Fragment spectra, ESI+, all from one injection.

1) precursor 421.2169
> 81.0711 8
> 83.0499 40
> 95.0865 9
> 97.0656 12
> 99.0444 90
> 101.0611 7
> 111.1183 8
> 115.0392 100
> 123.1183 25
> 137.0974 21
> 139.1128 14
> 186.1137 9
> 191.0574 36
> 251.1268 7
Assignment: Fragments with one fitting formula: 115.0392 C5H7O3+, 99.0444 C5H7O2+, 97.0656 C6H9O+, 83.0499 C5H7O+. Observed at 4.4 min.

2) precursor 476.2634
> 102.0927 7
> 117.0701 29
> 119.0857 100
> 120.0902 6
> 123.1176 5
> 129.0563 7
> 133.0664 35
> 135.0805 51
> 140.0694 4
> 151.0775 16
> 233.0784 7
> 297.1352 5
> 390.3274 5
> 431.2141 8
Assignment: Fragments with one fitting formula: 135.0805 C9H11O+, 119.0857 C9H11+, 117.0701 C9H9+. Observed at 4.0 min.

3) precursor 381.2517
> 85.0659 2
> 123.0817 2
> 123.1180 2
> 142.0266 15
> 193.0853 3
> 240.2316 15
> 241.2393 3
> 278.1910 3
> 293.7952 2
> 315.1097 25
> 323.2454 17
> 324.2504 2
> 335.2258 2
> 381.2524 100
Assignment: Ion formula probably C19H38KN2O3+. Another ion of the same compound would help confirm this. Observed at 4.3 min.

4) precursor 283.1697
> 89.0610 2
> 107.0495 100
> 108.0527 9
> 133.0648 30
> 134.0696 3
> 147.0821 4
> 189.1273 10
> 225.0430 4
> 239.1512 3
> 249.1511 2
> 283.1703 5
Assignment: Formula candidates: C19H23O2+ (50% of fragment height). Top candidate: [M+H]+ of C19H22O2. Fragments with one fitting formula: 107.0495 C7H7O+. Observed at 4.1 min.

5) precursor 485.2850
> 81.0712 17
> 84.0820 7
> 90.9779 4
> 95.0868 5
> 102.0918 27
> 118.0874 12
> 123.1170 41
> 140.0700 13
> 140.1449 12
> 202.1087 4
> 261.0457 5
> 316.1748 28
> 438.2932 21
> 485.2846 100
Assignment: Fragments with one fitting formula: 102.0918 C5H12NO+. Observed at 4.1 min.

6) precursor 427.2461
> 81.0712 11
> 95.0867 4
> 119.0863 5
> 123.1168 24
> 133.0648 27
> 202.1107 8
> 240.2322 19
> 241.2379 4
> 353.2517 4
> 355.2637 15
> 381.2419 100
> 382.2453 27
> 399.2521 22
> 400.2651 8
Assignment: Mass differences fit CO to 399.2521, CH2O2 to 381.2419. Observed at 4.3 min.

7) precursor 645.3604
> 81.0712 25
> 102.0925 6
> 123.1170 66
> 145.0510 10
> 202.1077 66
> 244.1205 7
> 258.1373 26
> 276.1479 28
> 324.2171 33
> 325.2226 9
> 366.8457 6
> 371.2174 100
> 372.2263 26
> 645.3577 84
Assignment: Fragments with one fitting formula: 145.0510 C7H5N4+. Observed at 4.1 min.

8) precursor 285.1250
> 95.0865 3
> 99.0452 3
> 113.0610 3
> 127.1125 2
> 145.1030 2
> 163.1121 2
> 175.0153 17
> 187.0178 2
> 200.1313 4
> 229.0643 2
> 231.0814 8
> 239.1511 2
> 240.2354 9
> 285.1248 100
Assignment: Fragments with one fitting formula: 163.1121 C11H15O+, 127.1125 C8H15O+. Observed at 4.3 min.

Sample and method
Species: Homo sapiens
Instrument: Q Exactive
Preparation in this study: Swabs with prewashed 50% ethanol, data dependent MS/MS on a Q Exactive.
Extract: 50% ethanol swab
Material: skin or object surface swab
Study: MS Group 4 Person 4.1 through 4.4
Repository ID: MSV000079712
